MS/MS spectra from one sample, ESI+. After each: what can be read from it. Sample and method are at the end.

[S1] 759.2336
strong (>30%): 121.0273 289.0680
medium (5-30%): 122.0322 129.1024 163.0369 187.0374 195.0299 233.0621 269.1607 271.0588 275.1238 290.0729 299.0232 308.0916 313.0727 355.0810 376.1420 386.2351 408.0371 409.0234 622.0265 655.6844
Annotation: Ion formula probably C33H43O20+. A better scan would help confirm this. It comes off at 254 s.

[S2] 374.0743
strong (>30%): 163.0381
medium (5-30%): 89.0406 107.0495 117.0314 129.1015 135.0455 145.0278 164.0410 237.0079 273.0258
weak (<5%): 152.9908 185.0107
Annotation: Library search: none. Formula: undetermined. Fragments with one fitting formula: 107.0495 C7H7O+. It comes off at 255 s.

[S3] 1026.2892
strong (>30%): 147.0441 [C9H7O2+] 214.0519 232.0627 [C9H14NO4S+] 271.0588 289.0707 [C15H13O6+] 293.1003 414.1192 [C21H20NO8+]
medium (5-30%): 111.0418 121.0298 165.0538 [C9H9O3+] 169.0514 [C11H7NO+•] 231.1031 [C17H13N+•] 272.0633 275.0908 [C15H15O5+] 284.0795 [C9H18NO7S+] 290.0719 433.1119 455.1521 [C25H27O6S+] 846.2263 [C39H44NO18S+] 847.2269 1008.2787 [C45H54NO23S+ loss of H2O] 1009.2867 [C45H55NO23S+•]
Annotation: Ion formula probably C45H56NO24S+. Another ion of the same compound would help confirm this. (p = 0.65). It comes off at 256 s.

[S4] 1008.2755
strong (>30%): 271.0593 [C15H11O5+]
medium (5-30%): 272.0618 433.1104 [C25H21O5S+] 434.1176 [C31H16NO2+] 846.2200 847.2331 1008.2791 [C45H54NO23S+ precursor]
Annotation: Ion formula probably C45H54NO23S+. A better scan would help confirm this. (p = 0.78). It comes off at 258 s.

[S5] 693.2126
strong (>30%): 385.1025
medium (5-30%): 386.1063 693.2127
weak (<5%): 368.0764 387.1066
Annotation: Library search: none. Tentative formulas, best first: C31H37N2O16+ 0.27. It comes off at 258 s.

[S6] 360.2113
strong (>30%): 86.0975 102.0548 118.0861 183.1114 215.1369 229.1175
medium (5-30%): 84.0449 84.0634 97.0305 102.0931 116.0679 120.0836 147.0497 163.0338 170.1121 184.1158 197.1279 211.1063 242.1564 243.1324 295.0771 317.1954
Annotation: Ion formula probably C16H30N3O6+. A better scan would help confirm this. It comes off at 259 s.

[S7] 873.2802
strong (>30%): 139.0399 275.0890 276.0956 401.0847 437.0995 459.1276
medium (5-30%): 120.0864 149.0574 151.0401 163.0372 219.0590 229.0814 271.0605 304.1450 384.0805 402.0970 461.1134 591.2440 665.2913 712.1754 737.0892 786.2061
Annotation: Ion formula C42H49O20+; adduct and structure open. A better scan would help confirm this. It comes off at 261 s.

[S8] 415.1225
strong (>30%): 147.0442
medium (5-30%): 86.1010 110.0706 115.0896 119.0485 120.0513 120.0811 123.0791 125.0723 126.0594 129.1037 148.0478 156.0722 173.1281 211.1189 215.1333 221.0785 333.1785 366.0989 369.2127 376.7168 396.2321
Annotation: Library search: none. Formula: undetermined. Fragments with one fitting formula: 120.0811 C8H10N+, 110.0706 C5H8N3+. It comes off at 262 s.

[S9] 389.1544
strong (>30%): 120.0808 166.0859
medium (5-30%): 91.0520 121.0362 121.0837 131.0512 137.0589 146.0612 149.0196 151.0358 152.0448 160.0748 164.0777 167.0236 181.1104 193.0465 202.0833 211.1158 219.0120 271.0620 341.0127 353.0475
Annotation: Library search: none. Formula: undetermined. Fragments with one fitting formula: 152.0448 C6H6N3O2+, 120.0808 C8H10N+. Commonly read as 120.0808 (phenylalanine immonium), though other structures fit. It comes off at 269 s.

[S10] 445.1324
strong (>30%): 177.0542 [C10H9O3+]
medium (5-30%): 89.0388 [C7H5+] 100.0482 110.0724 112.1094 114.1056 131.0618 145.0293 [C9H5O2+] 147.0442 [C9H7O2+] 150.1481 169.0520 178.0603 239.9923 259.1136 271.0588 272.0948 273.2110 283.0571 284.0673 301.1080 [C17H17O5+] 320.1628 347.1868
Annotation: Ion C19H25O12+, likely [M+H]+ of C19H24O12; structure open. A better scan would help confirm this. (p = 0.85). It comes off at 270 s.

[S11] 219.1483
strong (>30%): 103.0548 [C8H7+] 131.0493 [C9H7O+ loss of C4H12N2]
medium (5-30%): 77.0393 [C6H5+] 93.0799 102.0469 104.0588 119.0515 132.0512 134.0813 143.0681 146.0628 147.0380 183.1442 202.1236 [C13H16NO+ loss of NH3] 203.1232 210.9744
weak (<5%): 130.9502 200.1313
Annotation: Ion formula probably C13H19N2O+. The call may need more than this one scan. (p = 0.67). It comes off at 273 s.
Structure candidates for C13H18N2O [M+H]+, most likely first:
  Cinnamoyl putrescin, NCCCCNC(=O)C=Cc1ccccc1 (10%)
  something else (90%)

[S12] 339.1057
strong (>30%): 147.0432 [C9H7O2+]
medium (5-30%): 85.0323 110.0723 119.0483 [C8H7O+] 119.0841 120.0145 127.0547 [C10H7+] 130.1006 148.0464 158.9970 160.0518 166.0638 173.0566 185.0841 189.0681 189.0955 198.0860 207.0792 227.0437 244.1810 274.0990 323.0866
Annotation: Ion formula probably C16H19O8+. A better scan would help confirm this. (p = 0.72). It comes off at 273 s.
Structure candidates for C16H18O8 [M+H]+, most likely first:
  O=C(C=Cc1ccc(O)cc1)OC1CC(O)(C(=O)O)CC(O)C1O (30%)
  4-P-Coumaroylquinic acid, O=C(C=Cc1ccc(O)cc1)OC1C(O)CC(O)(C(=O)O)CC1O (8%)
  something else (62%)

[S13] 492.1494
strong (>30%): 124.0394 147.0447 [C9H7O2+] 175.0387 [C10H7O3+] 207.0640 [C11H11O4+]
medium (5-30%): 91.0545 [C7H7+] 102.0529 109.0286 [C6H5O2+] 110.0730 119.0514 120.0860 127.0592 128.1035 129.0985 136.0749 166.0595 170.0569 [C8H10O4+•] 200.1482 208.0658 215.1402 247.1166 [C11H19O6+] 272.1764 312.1797
Annotation: Ion formula probably C23H26NO11+. (p = 0.62). It comes off at 274 s.

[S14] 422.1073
strong (>30%): 106.0293 [C6H4NO+] 124.0392 [C6H6NO2+] 137.0236 [C7H5O3+] 250.0700 [C12H12NO5+] 268.0796 404.0939
medium (5-30%): 81.0357 84.0816 [C5H10N+] 107.0327 118.0924 125.0389 138.0301 145.0513 159.1174 [C12H15+] 166.0572 193.0818 199.0346 222.1193 223.1644 251.0760 313.2112 405.1045 [C19H19NO9+•]
Annotation: Ion formula probably C19H20NO10+. (p = 0.56). It comes off at 274 s.

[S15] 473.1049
strong (>30%): 147.0435 [C9H7O2+] 293.0999 [C13H18NaO6+]
medium (5-30%): 107.0478 [C5H8NaO+] 127.0390 [C6H7O3+] 148.0469 149.0464 163.0579 165.0471 191.0950 197.0582 [C11H10NaO2+] 197.1293 211.0793 213.0896 [C12H14NaO2+] 213.1291 222.1120 231.0992 [C12H16NaO3+] 262.1313 294.0999 311.0529 [C15H12NaO6+] 312.0663 327.0205 473.1068 [C21H22NaO11+ precursor]
Annotation: Ion formula probably C21H22NaO11+. A better scan would help confirm this. (p = 0.83). It comes off at 275 s.

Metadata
Organism: Solanum tuberosum
Mass spectrometer: maXis Impact
Run details: treatment: raw (unprocessed); method: C18 reversed-phase, positive polarity, maXis Impact; flesh color: Red; material: potato tuber; strain: Mountain Rose
Data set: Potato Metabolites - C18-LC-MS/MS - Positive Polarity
Tags: Potato metabolites
